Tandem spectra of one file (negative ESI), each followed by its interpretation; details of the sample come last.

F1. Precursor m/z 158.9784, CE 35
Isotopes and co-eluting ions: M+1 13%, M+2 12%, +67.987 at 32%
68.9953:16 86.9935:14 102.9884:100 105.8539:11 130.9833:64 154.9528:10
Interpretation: Likely magnesium adduct ion: MgC3H3O6-. A better scan would help confirm this. It comes off at 5.8 min.

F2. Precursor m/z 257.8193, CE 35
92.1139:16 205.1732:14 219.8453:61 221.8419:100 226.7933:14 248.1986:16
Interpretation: Reads as inorganic or metal-containing ion. It comes off at 5.8 min.

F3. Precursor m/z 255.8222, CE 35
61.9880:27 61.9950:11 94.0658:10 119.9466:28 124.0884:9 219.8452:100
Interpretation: Reads as inorganic or metal-containing ion. A better scan would help confirm this. It comes off at 5.7 min.

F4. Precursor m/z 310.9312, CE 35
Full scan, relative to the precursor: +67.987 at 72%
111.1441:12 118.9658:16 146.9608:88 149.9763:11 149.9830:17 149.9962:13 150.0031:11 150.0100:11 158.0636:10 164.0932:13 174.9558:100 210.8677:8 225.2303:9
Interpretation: Reads as inorganic or metal-containing ion. It comes off at 5.7 min.

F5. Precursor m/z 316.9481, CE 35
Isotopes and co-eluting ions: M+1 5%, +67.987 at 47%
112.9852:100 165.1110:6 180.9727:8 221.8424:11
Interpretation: Likely salt cluster ion: C5H5O10Na4-. It comes off at 5.8 min.

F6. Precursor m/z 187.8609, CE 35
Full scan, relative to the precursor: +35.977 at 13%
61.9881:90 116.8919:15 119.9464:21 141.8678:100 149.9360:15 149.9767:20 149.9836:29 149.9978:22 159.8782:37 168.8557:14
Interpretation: Reads as inorganic or metal-containing ion. It comes off at 5.8 min.

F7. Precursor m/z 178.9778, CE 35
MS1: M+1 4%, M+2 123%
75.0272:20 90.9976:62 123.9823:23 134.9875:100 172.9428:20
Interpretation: Reads as inorganic or metal-containing ion. It comes off at 5.8 min.

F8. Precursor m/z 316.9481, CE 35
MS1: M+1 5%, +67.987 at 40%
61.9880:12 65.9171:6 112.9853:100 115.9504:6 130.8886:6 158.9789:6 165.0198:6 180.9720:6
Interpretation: Reads as inorganic or metal-containing ion. It comes off at 5.7 min.

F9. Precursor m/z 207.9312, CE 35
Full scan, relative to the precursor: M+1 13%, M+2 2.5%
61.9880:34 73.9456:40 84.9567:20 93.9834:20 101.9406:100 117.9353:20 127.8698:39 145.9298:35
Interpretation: Reads as inorganic or metal-containing ion. It comes off at 5.8 min.

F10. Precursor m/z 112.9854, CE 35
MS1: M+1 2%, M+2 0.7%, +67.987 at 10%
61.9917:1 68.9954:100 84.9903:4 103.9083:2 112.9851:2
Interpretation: [M-H]- of C2HF3O2; best candidate, uncertain: Trifluoroacetic acid, O=C(O)C(F)(F)F. It comes off at 5.8 min.
Fragment ions: m/z 68.9954 CF3- (loss of CO2); m/z 112.9851 C2F3O2- precursor
Chance of each structure for C2HF3O2 [M-H]-: Trifluoroacetic acid, O=C(O)C(F)(F)F (53%); something else (47%)

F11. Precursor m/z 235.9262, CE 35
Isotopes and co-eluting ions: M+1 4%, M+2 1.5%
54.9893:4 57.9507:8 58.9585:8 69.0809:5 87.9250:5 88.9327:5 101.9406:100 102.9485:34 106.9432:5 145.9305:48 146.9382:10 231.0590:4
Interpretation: Reads as inorganic or metal-containing ion. It comes off at 5.8 min.

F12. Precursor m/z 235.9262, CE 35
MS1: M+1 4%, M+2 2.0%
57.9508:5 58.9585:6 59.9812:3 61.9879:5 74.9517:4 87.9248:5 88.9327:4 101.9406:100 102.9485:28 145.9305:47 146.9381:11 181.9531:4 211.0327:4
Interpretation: Reads as inorganic or metal-containing ion. It comes off at 5.8 min.

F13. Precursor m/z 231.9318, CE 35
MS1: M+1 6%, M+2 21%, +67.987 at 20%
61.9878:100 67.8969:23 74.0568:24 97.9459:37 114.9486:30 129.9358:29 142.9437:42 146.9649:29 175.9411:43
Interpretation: Reads as inorganic or metal-containing ion. It comes off at 5.8 min.

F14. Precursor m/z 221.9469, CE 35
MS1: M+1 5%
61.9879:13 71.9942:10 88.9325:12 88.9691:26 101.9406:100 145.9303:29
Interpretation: Reads as inorganic or metal-containing ion. It comes off at 5.8 min.

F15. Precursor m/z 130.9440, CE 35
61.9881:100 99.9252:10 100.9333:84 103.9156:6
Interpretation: Reads as inorganic or metal-containing ion. The spectrum may be mixed. It comes off at 5.7 min.

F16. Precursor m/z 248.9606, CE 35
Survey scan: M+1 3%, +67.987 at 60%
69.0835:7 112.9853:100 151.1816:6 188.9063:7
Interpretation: Reads as inorganic or metal-containing ion. It comes off at 5.8 min.

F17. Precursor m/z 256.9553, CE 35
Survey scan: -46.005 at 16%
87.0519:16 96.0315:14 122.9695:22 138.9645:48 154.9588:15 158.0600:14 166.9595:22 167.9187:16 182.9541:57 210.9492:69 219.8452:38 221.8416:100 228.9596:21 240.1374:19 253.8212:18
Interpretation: Reads as inorganic or metal-containing ion. It comes off at 5.8 min.

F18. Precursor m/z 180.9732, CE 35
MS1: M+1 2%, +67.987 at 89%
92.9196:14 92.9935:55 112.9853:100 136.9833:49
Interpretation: [M-H+HCOONa]- of C2HF3O2; best candidate, uncertain: Trifluoroacetic acid, O=C(O)C(F)(F)F. This ion alone may not settle the call. It comes off at 5.8 min.
Fragment ions: m/z 112.9853 C2F3O2- (loss of CHNaO2); m/z 136.9833 C2HF3NaO2- (loss of CO2)

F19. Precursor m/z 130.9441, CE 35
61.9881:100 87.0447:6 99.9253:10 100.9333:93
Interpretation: Reads as inorganic or metal-containing ion. The spectrum may be mixed. It comes off at 5.8 min.

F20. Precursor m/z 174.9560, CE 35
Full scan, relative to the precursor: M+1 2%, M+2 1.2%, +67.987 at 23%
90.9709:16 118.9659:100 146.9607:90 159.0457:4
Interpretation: Likely calcium adduct ion: CaC3H3O6-. It comes off at 5.8 min.

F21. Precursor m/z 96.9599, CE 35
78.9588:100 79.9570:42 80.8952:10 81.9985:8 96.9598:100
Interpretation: Reads as inorganic or metal-containing ion. A better scan would help confirm this. It comes off at 5.8 min.

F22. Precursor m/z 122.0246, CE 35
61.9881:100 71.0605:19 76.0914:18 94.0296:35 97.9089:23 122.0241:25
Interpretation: Best ion formula, uncertain: C6H4NO2-. A better scan would help confirm this. Some main peaks are unassigned, so the spectrum may be mixed. It comes off at 5.8 min.

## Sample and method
Organism: Vibrio cholerae
Acquired on: Thermo Fusion Orbitrap
This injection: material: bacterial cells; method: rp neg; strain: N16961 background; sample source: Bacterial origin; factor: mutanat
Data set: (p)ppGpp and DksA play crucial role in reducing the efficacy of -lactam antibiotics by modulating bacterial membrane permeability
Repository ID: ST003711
